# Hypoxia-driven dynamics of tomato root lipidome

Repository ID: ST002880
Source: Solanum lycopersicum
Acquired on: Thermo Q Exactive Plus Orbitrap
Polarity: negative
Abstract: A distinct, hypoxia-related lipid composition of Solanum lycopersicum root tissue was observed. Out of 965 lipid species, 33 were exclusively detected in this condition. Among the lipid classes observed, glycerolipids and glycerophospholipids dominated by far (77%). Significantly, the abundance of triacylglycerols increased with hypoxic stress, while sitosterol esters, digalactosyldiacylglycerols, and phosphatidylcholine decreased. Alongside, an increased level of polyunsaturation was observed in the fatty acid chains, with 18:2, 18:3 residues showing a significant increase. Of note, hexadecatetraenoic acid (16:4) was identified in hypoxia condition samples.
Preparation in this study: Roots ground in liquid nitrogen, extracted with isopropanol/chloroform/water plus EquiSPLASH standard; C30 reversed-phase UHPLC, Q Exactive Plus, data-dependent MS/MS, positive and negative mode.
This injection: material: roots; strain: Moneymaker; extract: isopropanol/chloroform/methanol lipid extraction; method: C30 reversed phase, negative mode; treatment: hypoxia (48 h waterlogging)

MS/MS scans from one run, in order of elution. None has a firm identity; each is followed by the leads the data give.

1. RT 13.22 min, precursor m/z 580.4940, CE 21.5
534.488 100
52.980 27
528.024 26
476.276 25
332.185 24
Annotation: Ion formula probably C35H66NO5-. Much of the strong signal is not assigned to this ion.

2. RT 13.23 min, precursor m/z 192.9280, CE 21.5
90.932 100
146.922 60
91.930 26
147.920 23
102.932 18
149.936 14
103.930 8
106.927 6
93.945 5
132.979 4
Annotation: Likely inorganic or metal-containing ion. (p = 0.80)

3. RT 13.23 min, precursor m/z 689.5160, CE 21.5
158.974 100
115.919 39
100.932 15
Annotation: Likely inorganic or metal-containing ion. (p = 0.80)

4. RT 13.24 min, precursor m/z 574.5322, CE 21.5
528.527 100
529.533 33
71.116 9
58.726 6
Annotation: Likely inorganic or metal-containing ion. A better scan would help confirm this. (p = 0.78)

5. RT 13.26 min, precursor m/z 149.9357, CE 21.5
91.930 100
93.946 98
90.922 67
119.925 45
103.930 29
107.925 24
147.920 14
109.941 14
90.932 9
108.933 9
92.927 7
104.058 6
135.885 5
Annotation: Likely inorganic or metal-containing ion. (p = 0.80)

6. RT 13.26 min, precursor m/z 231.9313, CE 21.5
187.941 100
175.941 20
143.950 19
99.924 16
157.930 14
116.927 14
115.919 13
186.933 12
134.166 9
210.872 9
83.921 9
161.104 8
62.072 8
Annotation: Likely inorganic or metal-containing ion. (p = 0.80)

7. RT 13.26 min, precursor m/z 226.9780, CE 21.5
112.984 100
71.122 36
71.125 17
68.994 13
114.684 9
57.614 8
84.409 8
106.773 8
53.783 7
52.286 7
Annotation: Likely inorganic or metal-containing ion. A better scan would help confirm this. (p = 0.78)

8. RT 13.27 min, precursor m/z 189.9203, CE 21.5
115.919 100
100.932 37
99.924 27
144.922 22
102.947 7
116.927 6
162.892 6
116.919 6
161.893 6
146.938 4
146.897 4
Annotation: Likely inorganic or metal-containing ion. (p = 0.80)

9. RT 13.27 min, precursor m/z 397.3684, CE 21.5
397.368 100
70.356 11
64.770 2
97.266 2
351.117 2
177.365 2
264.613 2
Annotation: Ion formula probably C25H49O3-. A better scan would help confirm this.

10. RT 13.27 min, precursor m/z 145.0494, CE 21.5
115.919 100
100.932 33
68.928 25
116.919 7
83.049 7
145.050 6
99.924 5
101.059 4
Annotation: Likely inorganic or metal-containing ion. (p = 0.80) The spectrum may be mixed.

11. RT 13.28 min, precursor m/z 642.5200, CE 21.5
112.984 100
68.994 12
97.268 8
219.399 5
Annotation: Likely inorganic or metal-containing ion. A better scan would help confirm this. (p = 0.78)

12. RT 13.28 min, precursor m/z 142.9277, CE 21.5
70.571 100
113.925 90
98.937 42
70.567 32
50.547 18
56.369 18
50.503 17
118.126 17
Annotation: Likely inorganic or metal-containing ion. A better scan would help confirm this. (p = 0.78)

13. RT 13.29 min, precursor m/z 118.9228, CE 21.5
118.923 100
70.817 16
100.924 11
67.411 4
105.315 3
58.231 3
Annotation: Likely inorganic or metal-containing ion. A better scan would help confirm this. (p = 0.78) The spectrum may be mixed.

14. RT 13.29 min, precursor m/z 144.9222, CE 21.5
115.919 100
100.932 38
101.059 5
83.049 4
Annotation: Likely inorganic or metal-containing ion. (p = 0.80)

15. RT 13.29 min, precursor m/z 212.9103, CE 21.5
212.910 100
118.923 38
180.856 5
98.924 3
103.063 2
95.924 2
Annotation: Likely inorganic or metal-containing ion. (p = 0.65)

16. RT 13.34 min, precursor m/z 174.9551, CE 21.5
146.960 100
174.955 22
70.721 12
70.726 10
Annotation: Likely inorganic or metal-containing ion. A better scan would help confirm this. (p = 0.78)

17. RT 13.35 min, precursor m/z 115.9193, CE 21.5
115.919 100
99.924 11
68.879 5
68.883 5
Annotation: Likely inorganic or metal-containing ion. A better scan would help confirm this. (p = 0.78)

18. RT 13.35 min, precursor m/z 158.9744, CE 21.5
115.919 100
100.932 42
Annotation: Likely inorganic or metal-containing ion. (p = 0.80)

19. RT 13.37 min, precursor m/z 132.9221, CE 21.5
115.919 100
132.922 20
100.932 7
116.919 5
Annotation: Likely inorganic or metal-containing ion. A better scan would help confirm this. (p = 0.78)

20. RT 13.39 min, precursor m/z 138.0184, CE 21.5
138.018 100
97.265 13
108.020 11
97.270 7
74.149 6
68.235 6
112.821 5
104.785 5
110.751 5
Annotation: Likely inorganic or metal-containing ion. A better scan would help confirm this. (p = 0.78)

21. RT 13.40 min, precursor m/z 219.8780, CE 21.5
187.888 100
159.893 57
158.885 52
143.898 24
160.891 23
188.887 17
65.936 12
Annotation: Likely inorganic or metal-containing ion. (p = 0.80)

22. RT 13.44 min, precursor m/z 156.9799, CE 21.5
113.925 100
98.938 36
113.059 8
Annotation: Likely inorganic or metal-containing ion. (p = 0.80)

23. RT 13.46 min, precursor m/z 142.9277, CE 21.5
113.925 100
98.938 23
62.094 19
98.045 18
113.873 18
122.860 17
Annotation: Likely inorganic or metal-containing ion. (p = 0.65)

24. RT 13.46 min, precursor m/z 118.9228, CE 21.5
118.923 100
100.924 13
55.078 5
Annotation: Likely inorganic or metal-containing ion. A better scan would help confirm this. (p = 0.78) The spectrum may be mixed.

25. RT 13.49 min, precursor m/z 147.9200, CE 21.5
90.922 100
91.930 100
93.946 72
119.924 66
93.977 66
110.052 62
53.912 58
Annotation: Likely inorganic or metal-containing ion. (p = 0.80)

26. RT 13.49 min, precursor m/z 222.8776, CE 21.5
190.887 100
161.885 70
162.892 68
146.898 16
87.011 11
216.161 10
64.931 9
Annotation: Likely inorganic or metal-containing ion. (p = 0.80)

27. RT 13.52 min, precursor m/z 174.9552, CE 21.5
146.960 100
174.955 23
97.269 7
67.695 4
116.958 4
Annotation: Likely inorganic or metal-containing ion. A better scan would help confirm this. (p = 0.78)

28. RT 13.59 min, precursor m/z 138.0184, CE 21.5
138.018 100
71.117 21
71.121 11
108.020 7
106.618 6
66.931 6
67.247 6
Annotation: Likely inorganic or metal-containing ion. A better scan would help confirm this. (p = 0.78)

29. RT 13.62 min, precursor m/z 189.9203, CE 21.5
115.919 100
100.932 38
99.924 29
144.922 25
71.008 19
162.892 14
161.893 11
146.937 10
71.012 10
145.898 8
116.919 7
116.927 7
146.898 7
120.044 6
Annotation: Likely inorganic or metal-containing ion. (p = 0.80)
